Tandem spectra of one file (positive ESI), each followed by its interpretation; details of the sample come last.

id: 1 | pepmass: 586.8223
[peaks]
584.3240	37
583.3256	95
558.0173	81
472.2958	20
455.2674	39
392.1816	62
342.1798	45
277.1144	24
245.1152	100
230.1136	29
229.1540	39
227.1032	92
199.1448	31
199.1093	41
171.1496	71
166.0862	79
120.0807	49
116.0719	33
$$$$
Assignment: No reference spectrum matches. No confident formula. Fragments with one fitting formula: 116.0719 C5H10NO2+. RT = 257 s

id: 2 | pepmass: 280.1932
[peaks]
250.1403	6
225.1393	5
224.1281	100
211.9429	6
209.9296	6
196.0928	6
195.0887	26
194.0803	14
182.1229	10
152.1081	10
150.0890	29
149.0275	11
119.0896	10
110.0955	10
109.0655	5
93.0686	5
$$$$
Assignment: Likely formula C16H25NO3 ([M+H]+, ion C16H26NO3+). RT = 394 s.
Annotated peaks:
  224.1281: C12H18NO3+ (C4H8 lost)
  194.0803: C10H12NO3+ (C6H14 lost)
  152.1081: C9H14NO+
  110.0955: C7H12N+
  109.0655: C7H9O+
  93.0686: C7H9+

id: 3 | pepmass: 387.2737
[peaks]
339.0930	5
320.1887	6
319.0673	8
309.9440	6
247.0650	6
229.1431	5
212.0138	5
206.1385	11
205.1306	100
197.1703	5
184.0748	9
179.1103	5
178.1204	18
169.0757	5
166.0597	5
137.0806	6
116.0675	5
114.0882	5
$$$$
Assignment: The ion is C20H36N4NaO2+. This scan alone may not settle the call. RT = 226 s.
Annotated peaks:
  229.1431: C11H18N4Na+
  205.1306: C10H18N2NaO+
  169.0757: C11H9N2+

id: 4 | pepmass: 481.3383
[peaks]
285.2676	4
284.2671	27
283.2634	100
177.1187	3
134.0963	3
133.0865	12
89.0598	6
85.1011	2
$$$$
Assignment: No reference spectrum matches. Candidate ion formulas, none certain: C25H45N4O5+ (95% of fragment height). Fragments with one fitting formula: 89.0598 C4H9O2+. RT = 497 s

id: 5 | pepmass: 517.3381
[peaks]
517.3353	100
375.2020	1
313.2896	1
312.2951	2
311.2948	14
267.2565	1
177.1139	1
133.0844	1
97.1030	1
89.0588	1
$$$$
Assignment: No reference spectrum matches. No confident formula. Fragments with one fitting formula: 97.1030 C7H13+, 89.0588 C4H9O2+. RT = 541 s

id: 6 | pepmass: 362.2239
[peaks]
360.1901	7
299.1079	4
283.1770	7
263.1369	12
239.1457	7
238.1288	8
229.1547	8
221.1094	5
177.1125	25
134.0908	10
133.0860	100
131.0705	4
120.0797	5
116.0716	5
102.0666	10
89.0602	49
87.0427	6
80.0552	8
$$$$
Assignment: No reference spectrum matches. No confident formula. Fragments with one fitting formula: 89.0602 C4H9O2+, 87.0427 C4H7O2+. RT = 211 s

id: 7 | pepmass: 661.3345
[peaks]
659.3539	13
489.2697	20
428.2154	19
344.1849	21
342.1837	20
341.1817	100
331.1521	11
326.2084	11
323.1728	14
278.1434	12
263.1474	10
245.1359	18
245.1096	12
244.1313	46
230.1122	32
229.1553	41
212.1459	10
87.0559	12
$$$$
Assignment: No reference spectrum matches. No confident formula. Fragments with one fitting formula: 87.0559 C3H7N2O+. RT = 216 s

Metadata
Acquired on: maXis
Treatment: Glycocholic acid
Setting: bioreactor
Time: 0 h
Data set: Bile Acid Bioreactor Samples
